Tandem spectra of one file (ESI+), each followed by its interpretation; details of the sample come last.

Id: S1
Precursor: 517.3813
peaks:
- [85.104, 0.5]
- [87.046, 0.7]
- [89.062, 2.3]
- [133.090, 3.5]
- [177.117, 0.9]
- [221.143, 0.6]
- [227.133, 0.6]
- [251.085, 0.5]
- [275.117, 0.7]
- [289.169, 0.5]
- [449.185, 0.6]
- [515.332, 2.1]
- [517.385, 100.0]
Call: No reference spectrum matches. No confident formula. Small ions: 89.062 C4H9O2+, 87.046 C4H7O2+. Possible markers: 89.062 (polyethylene glycol unit). It comes off at 428 s.

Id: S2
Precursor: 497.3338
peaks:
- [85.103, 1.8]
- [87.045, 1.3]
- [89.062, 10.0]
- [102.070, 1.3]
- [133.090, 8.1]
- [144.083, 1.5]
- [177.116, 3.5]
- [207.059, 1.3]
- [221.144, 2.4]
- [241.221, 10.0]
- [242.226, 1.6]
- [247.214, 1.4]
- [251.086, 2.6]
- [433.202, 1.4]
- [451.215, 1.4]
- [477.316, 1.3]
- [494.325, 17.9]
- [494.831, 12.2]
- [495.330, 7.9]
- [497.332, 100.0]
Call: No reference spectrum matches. No confident formula. Small ions: 89.062 C4H9O2+, 87.045 C4H7O2+, 85.103 C6H13+. Possible markers: 89.062 (polyethylene glycol unit). It comes off at 428 s.

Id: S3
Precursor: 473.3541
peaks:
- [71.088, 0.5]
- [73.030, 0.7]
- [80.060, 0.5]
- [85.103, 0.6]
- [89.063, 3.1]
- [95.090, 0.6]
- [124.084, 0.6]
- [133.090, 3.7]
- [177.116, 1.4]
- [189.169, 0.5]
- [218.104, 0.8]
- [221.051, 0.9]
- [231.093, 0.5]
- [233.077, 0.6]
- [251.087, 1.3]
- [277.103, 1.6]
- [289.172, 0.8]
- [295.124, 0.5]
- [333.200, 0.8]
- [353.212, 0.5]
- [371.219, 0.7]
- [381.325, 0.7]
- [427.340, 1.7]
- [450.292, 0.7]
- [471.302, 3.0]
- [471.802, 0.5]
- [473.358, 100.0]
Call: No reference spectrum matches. No confident formula. Small ions: 73.030 C3H5O2+, 71.088 C5H11+. It comes off at 430 s.

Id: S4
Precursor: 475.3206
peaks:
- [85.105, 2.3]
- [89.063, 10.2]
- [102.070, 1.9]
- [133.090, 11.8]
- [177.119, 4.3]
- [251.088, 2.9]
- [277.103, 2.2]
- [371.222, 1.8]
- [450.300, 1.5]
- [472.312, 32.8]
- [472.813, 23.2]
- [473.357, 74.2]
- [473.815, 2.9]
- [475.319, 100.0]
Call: Ion formula probably C27H43N2O5+. This spectrum alone may not be enough to confirm it. Much of the strong signal is not assigned to this ion. It comes off at 432 s.

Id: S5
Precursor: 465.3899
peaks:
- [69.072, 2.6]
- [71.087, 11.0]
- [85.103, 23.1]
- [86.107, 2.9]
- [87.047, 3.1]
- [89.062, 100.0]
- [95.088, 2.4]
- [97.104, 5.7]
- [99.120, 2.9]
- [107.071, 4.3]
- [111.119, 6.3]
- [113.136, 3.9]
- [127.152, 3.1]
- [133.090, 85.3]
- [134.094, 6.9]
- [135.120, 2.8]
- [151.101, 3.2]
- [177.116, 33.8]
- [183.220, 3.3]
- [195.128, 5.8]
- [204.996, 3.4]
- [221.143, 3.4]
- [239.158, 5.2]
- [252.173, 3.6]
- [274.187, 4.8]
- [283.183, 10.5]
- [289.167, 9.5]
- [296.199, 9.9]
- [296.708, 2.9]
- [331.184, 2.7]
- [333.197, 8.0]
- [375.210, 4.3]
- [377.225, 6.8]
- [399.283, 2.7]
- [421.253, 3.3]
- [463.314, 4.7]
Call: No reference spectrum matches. No confident formula. Small ions: 85.103 C6H13+, 71.087 C5H11+. It comes off at 440 s.

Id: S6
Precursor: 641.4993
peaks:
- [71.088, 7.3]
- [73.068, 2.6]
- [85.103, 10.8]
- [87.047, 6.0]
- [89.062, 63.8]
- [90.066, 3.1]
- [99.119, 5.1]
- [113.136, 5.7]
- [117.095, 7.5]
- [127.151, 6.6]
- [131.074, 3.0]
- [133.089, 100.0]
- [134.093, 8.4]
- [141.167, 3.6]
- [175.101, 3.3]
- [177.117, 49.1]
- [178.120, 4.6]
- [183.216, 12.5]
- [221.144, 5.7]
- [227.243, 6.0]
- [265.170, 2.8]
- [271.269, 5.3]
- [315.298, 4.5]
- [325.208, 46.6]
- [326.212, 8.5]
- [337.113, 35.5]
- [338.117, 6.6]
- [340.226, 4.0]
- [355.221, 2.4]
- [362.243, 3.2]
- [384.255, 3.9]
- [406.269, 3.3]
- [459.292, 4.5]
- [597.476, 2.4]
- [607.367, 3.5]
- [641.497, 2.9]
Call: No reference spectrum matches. No confident formula. Small ions: 99.119 C7H15+, 85.103 C6H13+. It comes off at 446 s.

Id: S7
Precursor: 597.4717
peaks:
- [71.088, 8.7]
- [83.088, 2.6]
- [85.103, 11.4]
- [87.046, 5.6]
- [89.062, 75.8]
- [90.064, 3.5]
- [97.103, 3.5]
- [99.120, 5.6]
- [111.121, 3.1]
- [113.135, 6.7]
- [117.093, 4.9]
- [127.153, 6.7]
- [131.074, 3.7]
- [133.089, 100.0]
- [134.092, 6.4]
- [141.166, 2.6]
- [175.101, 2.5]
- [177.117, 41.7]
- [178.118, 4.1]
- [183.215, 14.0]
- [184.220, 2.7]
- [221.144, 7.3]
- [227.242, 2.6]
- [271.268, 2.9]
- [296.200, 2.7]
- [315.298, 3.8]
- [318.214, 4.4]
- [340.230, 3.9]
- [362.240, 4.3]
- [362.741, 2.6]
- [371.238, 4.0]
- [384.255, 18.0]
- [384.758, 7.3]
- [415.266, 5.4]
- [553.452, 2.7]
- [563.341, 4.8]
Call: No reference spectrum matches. No confident formula. Small ions: 89.062 C4H9O2+, 85.103 C6H13+. Possible markers: 89.062 (polyethylene glycol unit). It comes off at 449 s.

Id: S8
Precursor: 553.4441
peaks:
- [71.088, 9.7]
- [85.103, 17.6, "C6H13+"]
- [87.046, 3.7]
- [89.062, 81.5]
- [90.065, 3.0]
- [97.103, 2.8]
- [99.118, 5.1, "C7H15+"]
- [107.074, 2.5]
- [111.122, 3.1]
- [113.135, 4.1]
- [117.094, 6.0]
- [127.151, 5.2]
- [131.073, 3.8]
- [133.089, 100.0]
- [134.093, 11.1]
- [141.168, 3.9]
- [177.117, 37.3]
- [178.119, 4.2]
- [183.215, 10.5]
- [221.146, 4.4]
- [227.243, 2.5]
- [252.173, 2.4]
- [274.185, 2.3]
- [283.186, 4.0, "C11H27N2O6+"]
- [296.199, 2.9]
- [318.216, 5.8]
- [327.209, 4.7, "C13H31N2O7+"]
- [340.228, 19.5]
- [340.730, 7.8]
- [362.241, 3.2]
- [371.237, 9.0, "C15H35N2O8+"]
- [504.337, 2.4]
- [509.417, 4.6, "C26H57N2O7+ loss of C2H4O"]
- [519.308, 6.6]
- [551.365, 2.6]
- [553.446, 2.7, "C28H61N2O8+ (precursor)"]
Call: Ion formula probably C28H61N2O8+. Another ion of the same compound would help confirm this. Confidence 0.86. It comes off at 451 s.

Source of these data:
Sample origin: Homo sapiens
MS platform: maXis
Study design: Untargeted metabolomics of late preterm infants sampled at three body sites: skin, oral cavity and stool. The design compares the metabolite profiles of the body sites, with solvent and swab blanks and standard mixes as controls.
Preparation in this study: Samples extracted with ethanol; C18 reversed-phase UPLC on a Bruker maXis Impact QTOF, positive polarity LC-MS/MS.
Material: oral cavity swab
Clinical group: healthy late preterm infant
Method: C18 RP-UPLC maXis Impact positive mode
Tags: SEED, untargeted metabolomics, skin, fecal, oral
